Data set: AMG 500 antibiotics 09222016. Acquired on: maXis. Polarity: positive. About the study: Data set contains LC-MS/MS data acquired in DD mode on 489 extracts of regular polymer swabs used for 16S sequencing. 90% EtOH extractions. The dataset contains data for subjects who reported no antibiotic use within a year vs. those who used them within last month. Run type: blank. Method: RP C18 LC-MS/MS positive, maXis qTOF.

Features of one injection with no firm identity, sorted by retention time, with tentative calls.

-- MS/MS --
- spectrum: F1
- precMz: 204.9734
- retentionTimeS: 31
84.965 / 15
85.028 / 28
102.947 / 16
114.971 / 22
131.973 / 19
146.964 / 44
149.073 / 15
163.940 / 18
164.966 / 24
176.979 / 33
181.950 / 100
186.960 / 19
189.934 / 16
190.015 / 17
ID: Neutral losses: CO to 176.979.

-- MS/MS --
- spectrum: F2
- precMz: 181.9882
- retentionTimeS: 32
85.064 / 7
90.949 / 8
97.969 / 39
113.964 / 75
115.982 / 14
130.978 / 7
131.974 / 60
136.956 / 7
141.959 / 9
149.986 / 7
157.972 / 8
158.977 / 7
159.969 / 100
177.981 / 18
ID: Reads as inorganic or metal-containing ion.

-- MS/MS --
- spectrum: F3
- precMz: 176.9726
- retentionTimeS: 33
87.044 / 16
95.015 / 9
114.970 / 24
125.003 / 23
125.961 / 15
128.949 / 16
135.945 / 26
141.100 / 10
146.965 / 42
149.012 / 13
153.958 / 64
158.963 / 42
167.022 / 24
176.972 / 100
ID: Neutral losses: H2O to 158.963.

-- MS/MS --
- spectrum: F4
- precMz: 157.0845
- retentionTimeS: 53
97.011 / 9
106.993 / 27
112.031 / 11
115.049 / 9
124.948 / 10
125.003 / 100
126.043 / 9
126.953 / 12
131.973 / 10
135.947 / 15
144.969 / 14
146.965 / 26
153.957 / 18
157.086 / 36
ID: Ion formula probably C6H14NaO3+. This spectrum alone may not be enough to confirm it. Some main peaks are unassigned, so the spectrum may be mixed.

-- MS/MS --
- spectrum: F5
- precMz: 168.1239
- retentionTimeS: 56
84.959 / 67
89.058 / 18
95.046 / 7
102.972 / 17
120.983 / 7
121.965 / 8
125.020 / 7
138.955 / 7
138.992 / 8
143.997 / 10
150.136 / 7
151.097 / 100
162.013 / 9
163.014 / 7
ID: Ion formula probably C6H18NO4+. This spectrum alone may not be enough to confirm it.

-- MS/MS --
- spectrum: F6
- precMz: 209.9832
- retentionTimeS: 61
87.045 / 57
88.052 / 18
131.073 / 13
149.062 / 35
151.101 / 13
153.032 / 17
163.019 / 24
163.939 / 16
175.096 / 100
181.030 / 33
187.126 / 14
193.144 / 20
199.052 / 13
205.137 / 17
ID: No annotation.

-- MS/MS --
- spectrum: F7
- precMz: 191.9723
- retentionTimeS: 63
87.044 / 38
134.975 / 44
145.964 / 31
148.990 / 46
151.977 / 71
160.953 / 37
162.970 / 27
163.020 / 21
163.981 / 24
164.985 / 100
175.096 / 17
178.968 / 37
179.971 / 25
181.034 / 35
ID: No annotation.

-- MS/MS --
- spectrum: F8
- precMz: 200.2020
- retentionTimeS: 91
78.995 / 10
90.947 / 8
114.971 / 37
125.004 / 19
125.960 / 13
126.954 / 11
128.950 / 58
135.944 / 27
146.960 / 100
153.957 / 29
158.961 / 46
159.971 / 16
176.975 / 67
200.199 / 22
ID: Ion formula probably C12H26NO+. This spectrum alone may not be enough to confirm it. Some main peaks are unassigned, so the spectrum may be mixed.

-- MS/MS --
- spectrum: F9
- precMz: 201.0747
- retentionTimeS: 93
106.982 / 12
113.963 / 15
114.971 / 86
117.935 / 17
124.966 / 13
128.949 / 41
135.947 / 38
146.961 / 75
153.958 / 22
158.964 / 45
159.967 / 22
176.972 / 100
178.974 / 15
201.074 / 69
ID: Reads as inorganic or metal-containing ion.

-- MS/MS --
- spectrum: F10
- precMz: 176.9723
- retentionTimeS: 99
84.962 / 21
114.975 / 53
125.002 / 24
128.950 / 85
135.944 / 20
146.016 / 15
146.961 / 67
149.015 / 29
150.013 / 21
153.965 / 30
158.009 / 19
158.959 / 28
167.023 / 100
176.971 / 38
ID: Neutral losses: CH2O to 146.961.

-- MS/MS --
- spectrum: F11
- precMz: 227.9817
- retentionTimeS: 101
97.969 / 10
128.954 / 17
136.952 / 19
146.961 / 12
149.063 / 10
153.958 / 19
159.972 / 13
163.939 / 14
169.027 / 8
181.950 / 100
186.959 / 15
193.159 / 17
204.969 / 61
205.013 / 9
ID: Reads as inorganic or metal-containing ion.

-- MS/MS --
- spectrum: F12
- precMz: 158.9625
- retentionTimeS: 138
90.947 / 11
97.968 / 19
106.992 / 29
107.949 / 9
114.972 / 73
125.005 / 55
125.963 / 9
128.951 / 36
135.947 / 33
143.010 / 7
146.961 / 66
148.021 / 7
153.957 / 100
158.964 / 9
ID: Reads as inorganic or metal-containing ion.

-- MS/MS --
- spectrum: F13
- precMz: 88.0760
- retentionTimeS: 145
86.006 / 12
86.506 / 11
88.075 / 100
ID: The ion is C4H10NO+. A better scan would help confirm this.

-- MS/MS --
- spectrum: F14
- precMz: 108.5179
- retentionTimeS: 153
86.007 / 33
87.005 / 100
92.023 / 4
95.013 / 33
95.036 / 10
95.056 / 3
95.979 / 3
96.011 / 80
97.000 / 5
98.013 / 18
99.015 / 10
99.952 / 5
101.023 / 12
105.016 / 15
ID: No annotation.

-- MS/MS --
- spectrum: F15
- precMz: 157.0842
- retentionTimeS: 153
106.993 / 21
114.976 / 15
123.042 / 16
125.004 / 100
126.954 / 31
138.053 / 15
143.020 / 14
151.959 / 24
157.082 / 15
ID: Ion formula probably C6H14NaO3+. This spectrum alone may not be enough to confirm it. Some main peaks are unassigned, so the spectrum may be mixed.

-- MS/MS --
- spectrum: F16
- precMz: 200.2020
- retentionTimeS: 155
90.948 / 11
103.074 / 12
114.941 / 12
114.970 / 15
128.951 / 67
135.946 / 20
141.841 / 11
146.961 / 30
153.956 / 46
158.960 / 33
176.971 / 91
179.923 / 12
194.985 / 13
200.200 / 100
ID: Ion formula probably C12H26NO+. This spectrum alone may not be enough to confirm it. Some main peaks are unassigned, so the spectrum may be mixed.

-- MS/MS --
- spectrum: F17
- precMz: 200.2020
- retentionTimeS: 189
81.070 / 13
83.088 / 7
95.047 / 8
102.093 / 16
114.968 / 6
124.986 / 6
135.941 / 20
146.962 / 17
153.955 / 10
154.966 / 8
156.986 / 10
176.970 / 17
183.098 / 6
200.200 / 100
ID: Ion formula probably C12H26NO+. Possibly formed in the source.

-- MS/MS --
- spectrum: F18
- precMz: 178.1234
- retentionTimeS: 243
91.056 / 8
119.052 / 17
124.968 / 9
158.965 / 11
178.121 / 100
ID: Ion formula probably C11H16NO+.

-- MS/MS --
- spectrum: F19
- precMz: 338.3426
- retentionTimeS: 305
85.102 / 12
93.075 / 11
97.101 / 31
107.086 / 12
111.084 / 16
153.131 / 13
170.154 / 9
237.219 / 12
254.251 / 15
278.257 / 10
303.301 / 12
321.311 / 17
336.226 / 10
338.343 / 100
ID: Ion C22H44NO+, likely [M+H]+ of C22H43NO; structure open.

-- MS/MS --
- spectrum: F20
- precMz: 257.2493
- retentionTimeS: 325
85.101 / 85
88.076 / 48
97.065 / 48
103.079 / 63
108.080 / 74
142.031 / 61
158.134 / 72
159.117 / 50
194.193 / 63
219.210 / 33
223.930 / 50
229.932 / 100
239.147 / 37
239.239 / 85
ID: Neutral losses: H2O to 239.239.

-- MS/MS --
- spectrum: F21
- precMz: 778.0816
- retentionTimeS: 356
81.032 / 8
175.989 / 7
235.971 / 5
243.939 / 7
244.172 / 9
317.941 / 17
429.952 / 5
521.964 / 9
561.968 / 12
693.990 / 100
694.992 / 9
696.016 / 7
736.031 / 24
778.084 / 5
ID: Neutral losses: C3H6 to 736.031.

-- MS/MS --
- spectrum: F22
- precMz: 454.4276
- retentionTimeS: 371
79.054 / 6 = C6H7+
98.986 / 7
109.100 / 8
138.127 / 18 = C9H16N+
157.111 / 6
177.115 / 7
184.132 / 65 = C10H18NO2+
187.037 / 11
270.317 / 30 = C18H40N+
413.260 / 8
436.417 / 100 = C28H54NO2+ (loss of H2O)
437.420 / 16
438.431 / 7
454.430 / 24 = C28H56NO3+ (precursor)
ID: Tentatively 10-(octadecylamino)-10-oxodecanoic acid, CCCCCCCCCCCCCCCCCCNC(=O)CCCCCCCCC(=O)O or a related isomer (C28H55NO3, [M+H]+). Likely class: Fatty Acyls.
Candidates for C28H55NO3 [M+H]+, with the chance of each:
- 10-(octadecylamino)-10-oxodecanoic acid, CCCCCCCCCCCCCCCCCCNC(=O)CCCCCCCCC(=O)O 0.62
- none of these 0.38

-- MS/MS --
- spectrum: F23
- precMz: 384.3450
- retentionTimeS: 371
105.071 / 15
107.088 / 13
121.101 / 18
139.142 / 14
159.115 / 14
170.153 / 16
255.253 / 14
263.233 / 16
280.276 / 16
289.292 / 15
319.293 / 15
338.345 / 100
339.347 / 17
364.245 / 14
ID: Ion formula probably C23H46NO3+. A better scan would help confirm this.

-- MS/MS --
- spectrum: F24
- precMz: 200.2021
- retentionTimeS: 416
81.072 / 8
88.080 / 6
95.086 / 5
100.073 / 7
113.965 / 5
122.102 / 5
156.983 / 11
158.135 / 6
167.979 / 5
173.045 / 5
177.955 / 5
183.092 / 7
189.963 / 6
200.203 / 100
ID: Unassigned.

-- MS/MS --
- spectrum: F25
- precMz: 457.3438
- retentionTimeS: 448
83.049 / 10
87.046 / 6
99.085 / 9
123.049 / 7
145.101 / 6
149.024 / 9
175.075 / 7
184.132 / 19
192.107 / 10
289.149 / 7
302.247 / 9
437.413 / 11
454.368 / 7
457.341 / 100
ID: Ion formula probably C28H45N2O3+. A better scan would help confirm this.

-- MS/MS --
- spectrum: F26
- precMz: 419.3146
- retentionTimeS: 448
113.134 / 12
119.086 / 12 = C9H11+
127.151 / 22
149.024 / 100 = C8H5O3+
153.055 / 37 = C8H9O3+
179.071 / 22 = C10H11O3+
231.141 / 22
237.166 / 12
258.153 / 15
311.293 / 18 = C20H39O2+
371.241 / 14
375.341 / 12
400.312 / 13
417.349 / 29
ID: Ion C26H43O4+, likely [M+H]+ of C26H42O4; structure open. Likely class: Benzene and substituted derivatives.
Candidates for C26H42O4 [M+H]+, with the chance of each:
- Diisononyl phthalate, CC(C)CCCCCCOC(=O)c1ccccc1C(=O)OCCCCCCC(C)C 0.21
- Octyl decyl phthalate, CCCCCCCCCCOC(=O)c1ccccc1C(=O)OCCCCCCCC 0.04
- bis(2-ethylheptyl) benzene-1,2-dicarboxylate, CCCCCC(CC)COC(=O)c1ccccc1C(=O)OCC(CC)CCCCC 0.03
- none of these 0.72

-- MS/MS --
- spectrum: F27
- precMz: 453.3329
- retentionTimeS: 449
85.101 / 8 = C6H13+
98.984 / 38
121.105 / 4
166.123 / 5
184.133 / 13
187.037 / 100 = C9H8NaO3+
205.047 / 17
206.054 / 5
267.175 / 7
268.301 / 7
436.414 / 39
437.419 / 7
451.347 / 5
453.336 / 71 = C28H46NaO3+ (precursor)
ID: Ion formula probably C28H46NaO3+. This ion alone may not settle the call.

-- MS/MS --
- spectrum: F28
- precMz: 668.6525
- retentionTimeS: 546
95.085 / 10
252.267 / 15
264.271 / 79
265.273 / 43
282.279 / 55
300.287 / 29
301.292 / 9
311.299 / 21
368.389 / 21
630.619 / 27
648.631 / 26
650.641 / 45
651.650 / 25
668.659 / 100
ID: The ion is C42H86NO4+.

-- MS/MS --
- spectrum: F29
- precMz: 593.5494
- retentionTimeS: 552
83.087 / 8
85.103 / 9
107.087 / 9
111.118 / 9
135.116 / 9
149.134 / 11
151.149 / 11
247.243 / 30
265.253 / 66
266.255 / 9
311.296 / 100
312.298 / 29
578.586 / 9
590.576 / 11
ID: The ion is C38H73O4+. A better scan would help confirm this.
